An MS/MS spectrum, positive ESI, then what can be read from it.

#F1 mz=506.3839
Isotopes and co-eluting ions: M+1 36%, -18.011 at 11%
INTENSE (above 25% of base peak):
102.1278 [C6H16N+] 116.1070 [C6H14NO+] 227.1994 88.1123 [C5H14N+] 116.1433 [C7H18N+] 58.0651 [C3H8N+]
MODERATE (5-25%):
72.0061
Interpretation: Best ion formula, uncertain: C30H52NO5+. tR 6.1 min. Energy setting: 21.

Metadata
Source: Homo sapiens; human cytomegalovirus
Mass spectrometer: Thermo Orbitrap Exploris 240
Treatment: HCMV infection with vehicle (water)
Material: cultured primary fibroblast cells
Method: positive mode, reversed phase C18
Strain: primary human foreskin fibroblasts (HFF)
Time: 72 hours post infection
This injection: dna synthesis inhibtor: H20 Time
Study: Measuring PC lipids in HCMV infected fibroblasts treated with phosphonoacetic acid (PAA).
